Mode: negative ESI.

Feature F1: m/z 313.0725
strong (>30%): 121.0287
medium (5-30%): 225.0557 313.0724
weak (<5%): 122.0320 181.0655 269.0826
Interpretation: Unassigned. Energy setting: 27.5.

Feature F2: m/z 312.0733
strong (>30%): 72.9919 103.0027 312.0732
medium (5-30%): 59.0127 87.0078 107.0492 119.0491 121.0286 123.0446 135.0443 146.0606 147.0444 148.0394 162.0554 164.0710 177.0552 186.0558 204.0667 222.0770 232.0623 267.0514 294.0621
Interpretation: C13H14NO8-; most likely C13H15NO8 as [M-H]-. No structure assigned. (p = 0.97). Energy setting: 27.5.
Peak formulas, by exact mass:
312.0732 precursor
294.0621 C13H12NO7- loss of H2O
267.0514 C12H11O7- loss of CH3NO
232.0623 C12H10NO4- loss of CH4O4
222.0770 C11H12NO4- loss of C2H2O4
204.0667 C11H10NO3- loss of C2H4O5
186.0558 C11H8NO2- loss of C2H6O6
177.0552 C10H9O3- loss of C3H5NO5
164.0710 C9H10NO2- loss of C4H4O6
162.0554 C9H8NO2- loss of C4H6O6
147.0444 C9H7O2- loss of C4H7NO6
146.0606 C9H8NO- loss of C4H6O7
135.0443 C8H7O2- loss of C5H7NO6
123.0446 C7H7O2- loss of C6H7NO6

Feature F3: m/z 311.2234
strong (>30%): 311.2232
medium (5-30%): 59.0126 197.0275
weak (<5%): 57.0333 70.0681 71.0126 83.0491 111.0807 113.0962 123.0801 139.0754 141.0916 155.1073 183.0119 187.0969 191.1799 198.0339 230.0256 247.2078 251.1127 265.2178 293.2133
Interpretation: Tentative composition C18H31O4-. Energy setting: 27.5.

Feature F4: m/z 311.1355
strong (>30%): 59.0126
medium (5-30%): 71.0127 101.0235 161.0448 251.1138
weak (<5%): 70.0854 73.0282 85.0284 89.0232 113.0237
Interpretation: Neutral losses: C2H4O2 to 251.1138. Ranked ion formulas (unconfirmed): C13H19N4O5-, score 0.10. Energy setting: 27.5.

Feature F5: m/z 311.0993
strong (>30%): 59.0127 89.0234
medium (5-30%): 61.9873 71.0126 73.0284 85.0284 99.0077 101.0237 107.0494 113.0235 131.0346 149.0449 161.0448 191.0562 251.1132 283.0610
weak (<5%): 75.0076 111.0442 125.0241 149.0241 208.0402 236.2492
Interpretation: Ranked ion formulas (unconfirmed): C12H15N4O6-, score 0.70. Top candidate: [M-H]- of C12H16N4O6. Under C12H15N4O6-: assigned ions: 191.0562 C7H11O6-, 161.0448 C6H9O5-, 149.0449 C5H9O5-, 149.0241 C8H5O3-, 131.0346 C5H7O4-, 125.0241 C6H5O3-, 101.0237 C4H5O3-. Energy setting: 27.5.

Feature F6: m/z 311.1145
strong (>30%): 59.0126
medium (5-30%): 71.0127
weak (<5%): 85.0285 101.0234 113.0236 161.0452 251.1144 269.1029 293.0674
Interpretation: Ranked ion formulas (unconfirmed): C16H15N4O3-, score 0.51. Top candidate: [M-H]- of C16H16N4O3. Energy setting: 27.5.

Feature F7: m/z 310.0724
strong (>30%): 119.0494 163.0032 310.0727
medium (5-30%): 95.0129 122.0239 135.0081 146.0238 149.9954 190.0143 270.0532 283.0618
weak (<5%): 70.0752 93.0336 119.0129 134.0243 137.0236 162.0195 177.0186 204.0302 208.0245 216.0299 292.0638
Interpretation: Tentative composition C17H12NO5-. (p = 0.68). Energy setting: 27.5.
Peak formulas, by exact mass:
310.0727 precursor
283.0618 C16H11O5- loss of HCN
216.0299 C11H6NO4- loss of C6H6O
208.0245 C9H6NO5- loss of C8H6
204.0302 C10H6NO4- loss of C7H6O
177.0186 C9H5O4- loss of C8H7NO
137.0236 C7H5O3- loss of C10H7NO2
134.0243 C7H4NO2- loss of C10H8O3
122.0239 C6H4NO2- loss of C11H8O3
119.0494 C8H7O- loss of C9H5NO4
Possible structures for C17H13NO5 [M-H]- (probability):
0.07 Phthalyltyrosine, O=C(O)C(Cc1ccc(O)cc1)N1C(=O)c2ccccc2C1=O
0.05 N,3-bis(1,3-benzodioxol-5-yl)prop-2-enamide, O=C(C=Cc1ccc2c(c1)OCO2)Nc1ccc2c(c1)OCO2
0.88 something else

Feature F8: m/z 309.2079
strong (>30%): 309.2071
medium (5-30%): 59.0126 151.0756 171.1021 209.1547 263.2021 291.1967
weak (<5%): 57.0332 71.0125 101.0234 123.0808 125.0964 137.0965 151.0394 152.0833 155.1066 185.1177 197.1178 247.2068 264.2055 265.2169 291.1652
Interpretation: Tentative composition C18H29O4-. (p = 0.83). Energy setting: 27.5.
Peak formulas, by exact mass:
309.2071 precursor
291.1967 C18H27O3- loss of H2O
265.2169 C17H29O2- loss of CO2
263.2021 C17H27O2- loss of CH2O2
247.2068 C17H27O- loss of CH2O3
209.1547 C13H21O2- loss of C5H8O2
197.1178 C11H17O3- loss of C7H12O
185.1177 C10H17O3- loss of C8H12O
171.1021 C9H15O3- loss of C9H14O
151.0756 C9H11O2- loss of C9H18O2
151.0394 C8H7O3- loss of C10H22O
137.0965 C9H13O- loss of C9H16O3
125.0964 C8H13O- loss of C10H16O3
123.0808 C8H11O- loss of C10H18O3

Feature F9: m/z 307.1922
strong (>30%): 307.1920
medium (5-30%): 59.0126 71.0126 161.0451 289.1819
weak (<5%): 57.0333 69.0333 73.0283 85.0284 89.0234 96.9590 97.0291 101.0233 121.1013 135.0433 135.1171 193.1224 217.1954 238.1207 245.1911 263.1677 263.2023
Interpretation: Neutral losses: H2O to 289.1819, CO2 to 263.2023. Energy setting: 27.5.

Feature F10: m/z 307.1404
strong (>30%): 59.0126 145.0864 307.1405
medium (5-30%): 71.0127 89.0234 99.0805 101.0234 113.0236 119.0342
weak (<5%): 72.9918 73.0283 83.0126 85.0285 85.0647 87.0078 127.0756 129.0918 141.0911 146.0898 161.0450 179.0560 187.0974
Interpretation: Ranked ion formulas (unconfirmed): C14H19N4O4-, score 0.10. Energy setting: 27.5.

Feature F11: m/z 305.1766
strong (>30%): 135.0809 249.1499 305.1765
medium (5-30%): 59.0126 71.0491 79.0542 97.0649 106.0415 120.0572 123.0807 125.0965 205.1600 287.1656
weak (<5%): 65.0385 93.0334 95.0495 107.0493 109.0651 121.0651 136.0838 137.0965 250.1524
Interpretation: Neutral losses: H2O to 287.1656. Low-mass fragments fit 120.0572 C6H6N3-, 106.0415 C5H4N3-. Energy setting: 27.5.

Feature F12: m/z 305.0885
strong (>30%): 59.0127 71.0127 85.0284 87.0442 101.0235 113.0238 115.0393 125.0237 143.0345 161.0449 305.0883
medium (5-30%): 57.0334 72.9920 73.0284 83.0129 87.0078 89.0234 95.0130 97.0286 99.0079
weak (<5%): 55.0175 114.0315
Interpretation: Ranked ion formulas (unconfirmed): C13H13N4O5-, score 0.42. Energy setting: 27.5.

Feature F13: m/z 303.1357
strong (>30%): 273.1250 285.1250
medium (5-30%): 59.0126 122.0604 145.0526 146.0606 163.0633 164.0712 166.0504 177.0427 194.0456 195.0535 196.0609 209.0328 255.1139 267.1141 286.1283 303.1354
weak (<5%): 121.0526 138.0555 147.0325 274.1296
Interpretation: C16H19N2O4-; most likely C16H20N2O4 as [M-H]-. No structure assigned. (p = 0.77). Energy setting: 27.5.
Peak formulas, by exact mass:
303.1354 precursor
285.1250 C16H17N2O3- loss of H2O
273.1250 C15H17N2O3- loss of CH2O
267.1141 C16H15N2O2- loss of 2 H2O
255.1139 C15H15N2O2- loss of CH4O2
196.0609 C9H10NO4- loss of C7H9N
195.0535 C9H9NO4-•
194.0456 C9H8NO4- loss of C7H11N
166.0504 C8H8NO3- loss of C8H11NO
164.0712 C9H10NO2- loss of C7H9NO2
163.0633 C9H9NO2-•
146.0606 C9H8NO- loss of C7H11NO3
145.0526 C9H7NO-•
122.0604 C7H8NO- loss of C9H11NO3

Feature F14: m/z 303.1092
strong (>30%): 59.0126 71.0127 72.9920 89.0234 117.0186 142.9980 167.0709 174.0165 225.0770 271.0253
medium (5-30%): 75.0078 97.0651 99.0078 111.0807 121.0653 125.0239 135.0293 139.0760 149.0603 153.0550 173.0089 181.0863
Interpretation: Ranked ion formulas (unconfirmed): C14H15N4O4-, score 0.11. Energy setting: 27.5.

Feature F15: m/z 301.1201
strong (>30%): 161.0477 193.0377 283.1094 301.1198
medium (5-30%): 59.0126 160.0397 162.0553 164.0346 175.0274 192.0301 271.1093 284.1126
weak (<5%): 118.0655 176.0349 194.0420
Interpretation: Tentative composition C16H17N2O4-. (p = 0.60). Energy setting: 27.5.
Peak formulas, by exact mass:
301.1198 precursor
283.1094 C16H15N2O3- loss of H2O
271.1093 C15H15N2O3- loss of CH2O
193.0377 C9H7NO4-•
192.0301 C9H6NO4- loss of C7H11N
164.0346 C8H6NO3- loss of C8H11NO
162.0553 C9H8NO2- loss of C7H9NO2
161.0477 C9H7NO2-•
160.0397 C9H6NO2- loss of C7H11NO2
Possible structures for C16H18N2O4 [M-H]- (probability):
0.16 Cc1ncc(CO)c(C2NCCc3cc(O)c(O)cc32)c1O
0.84 something else

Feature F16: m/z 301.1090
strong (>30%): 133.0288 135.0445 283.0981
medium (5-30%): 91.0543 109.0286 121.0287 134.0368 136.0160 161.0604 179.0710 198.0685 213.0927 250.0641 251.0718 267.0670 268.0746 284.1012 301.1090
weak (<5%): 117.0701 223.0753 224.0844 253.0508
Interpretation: Tentative composition C17H17O5-. (p = 0.57). Energy setting: 27.5.
Peak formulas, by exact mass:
301.1090 precursor
283.0981 C17H15O4- loss of H2O
268.0746 C16H12O4-•
267.0670 C16H11O4- loss of CH6O
253.0508 C15H9O4- loss of C2H8O
251.0718 C16H11O3- loss of CH6O2
213.0927 C14H13O2- loss of C3H4O3
179.0710 C10H11O3- loss of C7H6O2
161.0604 C10H9O2- loss of C7H8O3
136.0160 C7H4O3-•
135.0445 C8H7O2- loss of C9H10O3
134.0368 C8H6O2-•
133.0288 C8H5O2- loss of C9H12O3
121.0287 C7H5O2- loss of C10H12O3
109.0286 C6H5O2- loss of C11H12O3
Possible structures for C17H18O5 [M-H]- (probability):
0.14 COc1cc(C2COc3c(ccc(O)c3C)C2O)ccc1O
0.07 Hydroxysugiresinol, Oc1ccc(C2CC(c3ccc(O)c(O)c3)C(O)CO2)cc1
0.06 COc1ccc(C2COc3cc(O)cc(OC)c3C2)c(O)c1
0.73 something else

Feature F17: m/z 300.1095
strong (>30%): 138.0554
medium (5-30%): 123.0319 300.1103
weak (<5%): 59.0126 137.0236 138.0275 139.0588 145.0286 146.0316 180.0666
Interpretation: No annotation. Energy setting: 27.5.

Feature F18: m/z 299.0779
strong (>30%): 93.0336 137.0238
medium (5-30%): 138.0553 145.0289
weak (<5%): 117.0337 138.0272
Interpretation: Ranked ion formulas (unconfirmed): C14H11N4O4-, score 0.52. Top candidate: [M-H]- of C14H12N4O4. Under C14H11N4O4-: fragments: 145.0289 C9H5O2-, 137.0238 C7H5O3-. Energy setting: 27.5.

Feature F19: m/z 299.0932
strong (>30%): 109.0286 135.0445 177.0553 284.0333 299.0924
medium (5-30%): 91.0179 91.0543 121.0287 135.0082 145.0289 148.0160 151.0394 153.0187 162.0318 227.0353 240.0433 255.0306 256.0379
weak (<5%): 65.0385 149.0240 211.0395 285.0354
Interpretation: Tentative composition C17H15O5-. (p = 0.81). Energy setting: 27.5.
Peak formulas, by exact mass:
299.0924 precursor
227.0353 C13H7O4- loss of C4H8O
211.0395 C13H7O3- loss of C4H8O2
177.0553 C10H9O3- loss of C7H6O2
162.0318 C9H6O3-•
153.0187 C7H5O4- loss of C10H10O
151.0394 C8H7O3- loss of C9H8O2
149.0240 C8H5O3- loss of C9H10O2
145.0289 C9H5O2- loss of C8H10O3
135.0445 C8H7O2- loss of C9H8O3
121.0287 C7H5O2- loss of C10H10O3
109.0286 C6H5O2- loss of C11H10O3

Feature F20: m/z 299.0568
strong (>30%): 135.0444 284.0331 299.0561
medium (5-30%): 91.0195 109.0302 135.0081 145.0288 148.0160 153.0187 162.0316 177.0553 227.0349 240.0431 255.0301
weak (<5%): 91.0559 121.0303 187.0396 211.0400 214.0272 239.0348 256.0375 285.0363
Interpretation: [M-H]- of C16H12O6; probably Koparin, COc1ccc(-c2coc3cc(O)ccc3c2=O)c(O)c1O or a near isomer. (p = 0.71). Energy setting: 27.5.
Peak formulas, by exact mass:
299.0561 precursor
284.0331 C15H8O6-•
240.0431 C14H8O4-•
227.0349 C13H7O4- loss of C3H4O2
211.0400 C13H7O3- loss of C3H4O3
187.0396 C11H7O3- loss of C5H4O3
162.0316 C9H6O3-•
153.0187 C7H5O4- loss of C9H6O2
145.0288 C9H5O2- loss of C7H6O4
135.0444 C8H7O2- loss of C8H4O4
121.0303 C7H5O2- loss of C9H6O4
109.0302 C6H5O2- loss of C10H6O4
Possible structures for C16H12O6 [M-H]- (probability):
0.07 Koparin, COc1ccc(-c2coc3cc(O)ccc3c2=O)c(O)c1O
0.05 khrinone A, COc1cc(O)c(-c2coc3cc(O)ccc3c2=O)cc1O
0.88 something else

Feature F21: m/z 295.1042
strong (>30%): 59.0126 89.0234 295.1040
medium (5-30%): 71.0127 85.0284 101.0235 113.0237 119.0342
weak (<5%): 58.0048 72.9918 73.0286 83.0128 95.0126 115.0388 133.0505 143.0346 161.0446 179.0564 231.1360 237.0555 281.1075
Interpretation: Ranked ion formulas (unconfirmed): C12H15N4O5-, score 0.49. Energy setting: 27.5.

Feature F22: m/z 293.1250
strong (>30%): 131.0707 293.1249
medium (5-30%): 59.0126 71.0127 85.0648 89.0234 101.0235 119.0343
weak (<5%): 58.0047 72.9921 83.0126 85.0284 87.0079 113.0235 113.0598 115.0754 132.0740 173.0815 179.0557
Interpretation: Ranked ion formulas (unconfirmed): C13H17N4O4-, score 0.64. Top candidate: [M-H]- of C13H18N4O4. Under C13H17N4O4-: fragment formulas: 131.0707 C6H11O3-, 119.0343 C4H7O4-. Energy setting: 27.5.

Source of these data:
Organism listed for the study: Ormosia hosiei
MS platform: Q Exactive
Study: Reference metabolome of Ormosia hosiei, several tissues, redundant spectra removed
